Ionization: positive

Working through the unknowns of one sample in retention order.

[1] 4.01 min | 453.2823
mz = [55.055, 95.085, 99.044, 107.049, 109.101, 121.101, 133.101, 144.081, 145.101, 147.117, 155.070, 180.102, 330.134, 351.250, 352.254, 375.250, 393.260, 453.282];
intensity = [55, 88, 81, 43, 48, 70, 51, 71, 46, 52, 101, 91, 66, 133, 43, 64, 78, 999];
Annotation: Low-mass fragments fit 155.070 C8H11O3+, 147.117 C11H15+, 145.101 C11H13+, 144.081 C10H10N+, 133.101 C10H13+, 121.101 C9H13+, 109.101 C8H13+, 107.049 C7H7O+, 99.044 C5H7O2+, 95.085 C7H11+, 55.055 C4H7+. No confident formula. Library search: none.

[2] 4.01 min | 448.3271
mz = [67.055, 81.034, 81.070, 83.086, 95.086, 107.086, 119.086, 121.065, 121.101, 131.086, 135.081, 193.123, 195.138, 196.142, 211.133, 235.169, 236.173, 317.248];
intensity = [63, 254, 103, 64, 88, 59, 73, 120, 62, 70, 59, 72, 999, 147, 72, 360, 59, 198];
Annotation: Tentative composition C23H46NO7+. This ion alone may not settle the call. Confidence 0.74.
Peaks:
  67.055 = C5H7+
  81.034 = C5H5O+
  81.070 = C6H9+
  83.086 = C6H11+
  95.086 = C7H11+
  107.086 = C8H11+
  119.086 = C9H11+
  121.065 = C8H9O+
  121.101 = C9H13+
  131.086 = C10H11+
  135.081 = C9H11O+
  193.123 = C12H17O2+
  195.138 = C12H19O2+
  211.133 = C12H19O3+
  235.169 = C15H23O2+
  317.248 = C21H33O2+

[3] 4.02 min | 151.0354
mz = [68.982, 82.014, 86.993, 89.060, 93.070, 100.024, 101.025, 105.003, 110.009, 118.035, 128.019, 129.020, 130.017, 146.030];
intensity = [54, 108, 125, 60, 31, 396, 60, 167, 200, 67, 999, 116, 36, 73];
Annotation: Reads as magnesium adduct ion (MgC5H7N2O2+). Confidence 0.79.

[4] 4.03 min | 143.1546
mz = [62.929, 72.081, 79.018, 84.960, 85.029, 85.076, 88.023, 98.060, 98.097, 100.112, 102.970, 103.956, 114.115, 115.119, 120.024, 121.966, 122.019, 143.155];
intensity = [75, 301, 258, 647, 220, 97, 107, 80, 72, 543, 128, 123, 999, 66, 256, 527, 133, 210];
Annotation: C8H19N2+; most likely C8H18N2 as [M+H]+. No structure assigned. Much of the strong signal is not assigned to this ion.

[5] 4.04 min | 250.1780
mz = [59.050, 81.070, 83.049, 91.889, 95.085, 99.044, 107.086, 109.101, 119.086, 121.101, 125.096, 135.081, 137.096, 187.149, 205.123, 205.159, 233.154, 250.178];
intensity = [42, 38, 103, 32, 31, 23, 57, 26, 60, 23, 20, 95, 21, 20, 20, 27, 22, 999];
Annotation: [M+Na]+ of C13H25NO2; a weak lead is 13-aminotridec-8-enoic acid, NCCCCC=CCCCCCCC(=O)O or something close to it. Likely class: Fatty Acyls. This ion alone may not settle the call. Confidence 0.62.
Peaks:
  59.050 = C3H7O+
  81.070 = C6H9+
  83.049 = C5H7O+
  95.085 = C7H11+
  99.044 = C5H7O2+
  107.086 = C8H11+
  109.101 = C8H13+
  119.086 = C9H11+
  121.101 = C9H13+
  125.096 = C8H13O+
  135.081 = C9H11O+
  137.096 = C9H13O+
  250.178 = C13H25NNaO2+ (precursor)

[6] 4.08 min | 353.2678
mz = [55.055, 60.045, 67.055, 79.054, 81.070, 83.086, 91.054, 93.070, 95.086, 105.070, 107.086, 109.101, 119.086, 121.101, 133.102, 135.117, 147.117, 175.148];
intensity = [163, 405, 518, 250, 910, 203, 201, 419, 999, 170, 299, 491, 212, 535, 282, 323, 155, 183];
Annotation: Likely the lipid MG 18:3 (C21H36O4, [M+H]+). Confidence 0.87.
Peaks:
  55.055 = C4H7+
  67.055 = C5H7+
  79.054 = C6H7+
  81.070 = C6H9+
  83.086 = C6H11+
  91.054 = C7H7+
  93.070 = C7H9+
  95.086 = C7H11+
  105.070 = C8H9+
  107.086 = C8H11+
  109.101 = C8H13+
  119.086 = C9H11+
  121.101 = C9H13+
  133.102 = C10H13+
  135.117 = C10H15+
  147.117 = C11H15+
  175.148 = C13H19+

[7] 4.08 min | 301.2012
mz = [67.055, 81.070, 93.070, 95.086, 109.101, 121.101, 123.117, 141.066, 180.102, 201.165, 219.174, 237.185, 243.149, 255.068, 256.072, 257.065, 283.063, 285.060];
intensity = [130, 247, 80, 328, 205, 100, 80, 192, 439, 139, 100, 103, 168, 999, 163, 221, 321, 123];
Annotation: Tentative composition C16H29O5+. Much of the strong signal is not assigned to this ion.

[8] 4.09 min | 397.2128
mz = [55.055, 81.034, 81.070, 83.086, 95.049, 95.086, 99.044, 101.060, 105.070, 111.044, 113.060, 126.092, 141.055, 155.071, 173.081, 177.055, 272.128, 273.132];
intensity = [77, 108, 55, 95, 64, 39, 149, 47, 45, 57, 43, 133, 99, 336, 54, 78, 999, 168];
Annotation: Low-mass fragments fit 173.081 C8H13O4+, 155.071 C8H11O3+, 141.055 C7H9O3+, 126.092 C7H12NO+, 111.044 C6H7O2+, 99.044 C5H7O2+, 95.049 C6H7O+, 83.086 C6H11+, 81.070 C6H9+, 81.034 C5H5O+, 55.055 C4H7+. Tentative formulas, best first: C23H29N2O4+ (score 0.41, explains 94%). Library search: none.

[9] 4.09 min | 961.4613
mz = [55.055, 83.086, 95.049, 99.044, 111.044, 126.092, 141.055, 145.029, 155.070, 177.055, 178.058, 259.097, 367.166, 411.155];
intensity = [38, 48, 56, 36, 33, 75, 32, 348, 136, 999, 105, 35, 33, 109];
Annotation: Low-mass fragments fit 155.070 C8H11O3+, 126.092 C7H12NO+, 95.049 C6H7O+. No confident formula. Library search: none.

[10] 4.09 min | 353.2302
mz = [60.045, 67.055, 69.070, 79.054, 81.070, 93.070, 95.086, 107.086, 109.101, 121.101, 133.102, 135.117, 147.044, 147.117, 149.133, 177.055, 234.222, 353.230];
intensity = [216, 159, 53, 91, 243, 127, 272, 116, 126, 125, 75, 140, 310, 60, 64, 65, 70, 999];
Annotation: Tentative composition C18H34NaO5+. A better scan would help confirm this. Confidence 0.74.
Peaks:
  67.055 = C5H7+
  69.070 = C5H9+
  79.054 = C6H7+
  81.070 = C6H9+
  93.070 = C7H9+
  95.086 = C7H11+
  107.086 = C8H11+
  109.101 = C8H13+
  121.101 = C9H13+
  133.102 = C10H13+
  135.117 = C10H15+
  147.117 = C11H15+
  149.133 = C11H17+
  353.230 = C18H34NaO5+ (precursor)

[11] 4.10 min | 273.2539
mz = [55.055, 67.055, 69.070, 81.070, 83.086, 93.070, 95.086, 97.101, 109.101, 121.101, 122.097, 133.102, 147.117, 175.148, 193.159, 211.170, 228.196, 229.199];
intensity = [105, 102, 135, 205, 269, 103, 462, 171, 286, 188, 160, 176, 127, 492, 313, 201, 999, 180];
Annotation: Precursor loses C2H7N to 228.196. Low-mass fragments fit 109.101 C8H13+, 97.101 C7H13+, 95.086 C7H11+, 83.086 C6H11+, 81.070 C6H9+, 69.070 C5H9+, 67.055 C5H7+, 55.055 C4H7+. Tentative formulas, best first: C15H33N2O2+ (score 0.32, explains 77%). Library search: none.

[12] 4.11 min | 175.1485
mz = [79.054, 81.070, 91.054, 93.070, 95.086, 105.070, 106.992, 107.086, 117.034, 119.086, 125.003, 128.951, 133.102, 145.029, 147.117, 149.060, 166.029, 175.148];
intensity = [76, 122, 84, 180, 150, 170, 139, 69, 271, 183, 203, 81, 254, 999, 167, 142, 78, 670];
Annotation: The ion is C13H19+. May be an in-source fragment.

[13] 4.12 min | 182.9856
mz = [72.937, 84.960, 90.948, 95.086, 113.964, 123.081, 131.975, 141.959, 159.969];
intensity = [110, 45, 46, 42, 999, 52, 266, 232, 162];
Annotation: Likely inorganic or metal-containing ion. Confidence 0.80.

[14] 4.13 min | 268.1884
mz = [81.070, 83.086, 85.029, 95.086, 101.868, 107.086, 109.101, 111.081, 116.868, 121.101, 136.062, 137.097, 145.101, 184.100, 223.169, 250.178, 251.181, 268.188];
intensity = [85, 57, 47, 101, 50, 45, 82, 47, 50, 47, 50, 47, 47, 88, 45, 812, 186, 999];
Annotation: Precursor loses H2O to 250.178. Low-mass fragments fit 136.062 C5H6N5+, 83.086 C6H11+. Tentative formulas, best first: C13H27NNaO3+ (score 0.15, explains 60%). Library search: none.

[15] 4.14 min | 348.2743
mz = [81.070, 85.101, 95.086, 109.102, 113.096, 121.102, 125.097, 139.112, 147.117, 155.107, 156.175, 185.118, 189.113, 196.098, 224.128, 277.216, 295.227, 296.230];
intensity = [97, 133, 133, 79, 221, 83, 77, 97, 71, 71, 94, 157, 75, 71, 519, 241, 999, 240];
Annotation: Tentative composition C18H38NO5+. Confidence 0.59.
Peaks:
  81.070 = C6H9+
  85.101 = C6H13+
  95.086 = C7H11+
  109.102 = C8H13+
  113.096 = C7H13O+
  121.102 = C9H13+
  125.097 = C8H13O+
  139.112 = C9H15O+
  147.117 = C11H15+
  155.107 = C9H15O2+
  156.175 = C10H22N+
  185.118 = C10H17O3+
  189.113 = C9H17O4+
  277.216 = C18H29O2+
  295.227 = C18H31O3+

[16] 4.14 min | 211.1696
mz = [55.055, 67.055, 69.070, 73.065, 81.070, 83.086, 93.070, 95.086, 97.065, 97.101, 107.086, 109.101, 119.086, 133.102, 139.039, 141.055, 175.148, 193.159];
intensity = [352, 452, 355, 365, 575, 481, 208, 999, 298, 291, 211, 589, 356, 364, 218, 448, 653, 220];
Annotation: Likely the lipid FA 13:1;O (C13H24O3, [M+H-H2O]+). Confidence 0.73.
Peaks:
  55.055 = C4H7+
  67.055 = C5H7+
  69.070 = C5H9+
  73.065 = C4H9O+
  81.070 = C6H9+
  83.086 = C6H11+
  93.070 = C7H9+
  95.086 = C7H11+
  97.065 = C6H9O+
  97.101 = C7H13+
  107.086 = C8H11+
  109.101 = C8H13+
  133.102 = C10H13+
  175.148 = C13H19+
  193.159 = C13H21O+

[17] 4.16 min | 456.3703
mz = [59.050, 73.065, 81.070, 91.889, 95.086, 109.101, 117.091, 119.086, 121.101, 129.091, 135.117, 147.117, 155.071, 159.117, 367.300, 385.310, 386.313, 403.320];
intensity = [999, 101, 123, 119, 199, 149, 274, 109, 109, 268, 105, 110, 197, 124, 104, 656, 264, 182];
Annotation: Tentative composition C26H50NO5+. Confidence 0.62.
Chance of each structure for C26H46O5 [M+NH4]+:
  CC(O)C(O)CCC(C)C1CCC2C3C(O)CC4CC(O)CCC4(C)C3CC(O)C12C, p=0.14
  CC(CCC(O)CCO)C1CCC2C3C(O)CC4CC(O)CCC4(C)C3CC(O)C12C, p=0.04
  not listed, p=0.82
Peaks:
  59.050 = C3H7O+
  73.065 = C4H9O+
  81.070 = C6H9+
  95.086 = C7H11+
  109.101 = C8H13+
  117.091 = C6H13O2+
  119.086 = C9H11+
  121.101 = C9H13+
  129.091 = C7H13O2+
  135.117 = C10H15+
  147.117 = C11H15+
  155.071 = C8H11O3+
  159.117 = C12H15+
  367.300 = C26H39O+
  385.310 = C26H41O2+
  403.320 = C26H43O3+

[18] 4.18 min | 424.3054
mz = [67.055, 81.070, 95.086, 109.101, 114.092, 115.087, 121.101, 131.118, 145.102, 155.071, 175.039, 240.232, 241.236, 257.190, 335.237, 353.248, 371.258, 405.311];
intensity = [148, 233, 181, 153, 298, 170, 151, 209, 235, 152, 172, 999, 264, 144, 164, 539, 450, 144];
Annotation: The ion is C24H42NO5+. A better scan would help confirm this. Confidence 0.96.
Peaks:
  67.055 = C5H7+
  81.070 = C6H9+
  95.086 = C7H11+
  109.101 = C8H13+
  121.101 = C9H13+
  145.102 = C11H13+
  155.071 = C8H11O3+
  175.039 = C10H7O3+
  240.232 = C15H30NO+
  335.237 = C24H31O+
  353.248 = C24H33O2+
  371.258 = C24H35O3+

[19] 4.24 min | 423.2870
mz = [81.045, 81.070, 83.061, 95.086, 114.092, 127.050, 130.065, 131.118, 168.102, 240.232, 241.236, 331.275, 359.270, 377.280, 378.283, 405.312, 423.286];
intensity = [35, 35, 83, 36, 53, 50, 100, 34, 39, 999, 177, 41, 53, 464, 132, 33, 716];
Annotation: Low-mass fragments fit 130.065 C9H8N+, 114.092 C6H12NO+, 83.061 C4H7N2+. No confident formula. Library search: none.

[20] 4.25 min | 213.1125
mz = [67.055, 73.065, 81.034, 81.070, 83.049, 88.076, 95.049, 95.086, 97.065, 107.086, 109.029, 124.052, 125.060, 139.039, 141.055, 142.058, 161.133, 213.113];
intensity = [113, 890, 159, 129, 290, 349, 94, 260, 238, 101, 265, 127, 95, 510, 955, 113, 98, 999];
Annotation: C11H17O4+; most likely C11H16O4 as [M+H]+. No structure assigned. Confidence 0.72.
Peaks:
  67.055 = C5H7+
  73.065 = C4H9O+
  81.034 = C5H5O+
  81.070 = C6H9+
  83.049 = C5H7O+
  95.049 = C6H7O+
  95.086 = C7H11+
  97.065 = C6H9O+
  107.086 = C8H11+
  109.029 = C6H5O2+
  124.052 = C7H8O2+•
  125.060 = C7H9O2+
  139.039 = C7H7O3+
  141.055 = C7H9O3+
  213.113 = C11H17O4+ (precursor)

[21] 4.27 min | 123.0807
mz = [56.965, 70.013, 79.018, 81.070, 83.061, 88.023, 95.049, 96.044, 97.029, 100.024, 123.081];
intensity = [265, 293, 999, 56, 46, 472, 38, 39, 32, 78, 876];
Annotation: C8H11O+; most likely C8H10O as [M+H]+. No structure assigned.

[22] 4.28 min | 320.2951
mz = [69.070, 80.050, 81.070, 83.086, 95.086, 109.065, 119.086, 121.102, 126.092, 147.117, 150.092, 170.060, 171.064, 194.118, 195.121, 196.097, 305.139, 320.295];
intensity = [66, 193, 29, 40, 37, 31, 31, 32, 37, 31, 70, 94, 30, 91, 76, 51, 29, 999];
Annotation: Tentative composition C21H38NO+. Confidence 0.61.
Peaks:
  69.070 = C5H9+
  80.050 = C5H6N+
  81.070 = C6H9+
  83.086 = C6H11+
  95.086 = C7H11+
  109.065 = C7H9O+
  119.086 = C9H11+
  121.102 = C9H13+
  126.092 = C7H12NO+
  147.117 = C11H15+
  150.092 = C9H12NO+
  320.295 = C21H38NO+ (precursor)

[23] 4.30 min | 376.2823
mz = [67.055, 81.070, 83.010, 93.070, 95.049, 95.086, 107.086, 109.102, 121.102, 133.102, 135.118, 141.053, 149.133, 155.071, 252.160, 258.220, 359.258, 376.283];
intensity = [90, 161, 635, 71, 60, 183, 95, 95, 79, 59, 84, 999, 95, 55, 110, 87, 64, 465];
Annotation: C21H39NNaO3+; most likely C21H39NO3 as [M+Na]+. No structure assigned. This ion alone may not settle the call. Confidence 0.86.
Peaks:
  67.055 = C5H7+
  81.070 = C6H9+
  83.010 = C2H4NaO2+
  93.070 = C7H9+
  95.049 = C6H7O+
  95.086 = C7H11+
  107.086 = C8H11+
  109.102 = C8H13+
  121.102 = C9H13+
  133.102 = C10H13+
  135.118 = C10H15+
  141.053 = C5H10NaO3+
  149.133 = C11H17+
  155.071 = C8H11O3+
  258.220 = C16H29NNa+
  376.283 = C21H39NNaO3+ (precursor)

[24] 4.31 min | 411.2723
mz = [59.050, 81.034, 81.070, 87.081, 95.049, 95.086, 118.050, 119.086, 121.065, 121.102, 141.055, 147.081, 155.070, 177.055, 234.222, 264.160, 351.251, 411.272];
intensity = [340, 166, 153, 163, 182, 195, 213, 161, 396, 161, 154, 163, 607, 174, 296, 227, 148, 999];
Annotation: Tentative composition C21H40NaO6+. This ion alone may not settle the call. Confidence 0.89.
Peaks:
  59.050 = C3H7O+
  81.034 = C5H5O+
  81.070 = C6H9+
  87.081 = C5H11O+
  95.049 = C6H7O+
  95.086 = C7H11+
  119.086 = C9H11+
  121.065 = C8H9O+
  121.102 = C9H13+
  141.055 = C7H9O3+
  147.081 = C10H11O+
  155.070 = C8H11O3+
  351.251 = C19H36NaO4+
  411.272 = C21H40NaO6+ (precursor)

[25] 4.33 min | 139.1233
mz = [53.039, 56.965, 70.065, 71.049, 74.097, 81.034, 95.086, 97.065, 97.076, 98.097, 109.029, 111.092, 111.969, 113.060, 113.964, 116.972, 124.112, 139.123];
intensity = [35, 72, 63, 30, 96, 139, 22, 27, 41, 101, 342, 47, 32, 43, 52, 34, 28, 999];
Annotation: Tentative composition C8H15N2+. This spectrum alone may not be enough to confirm it.
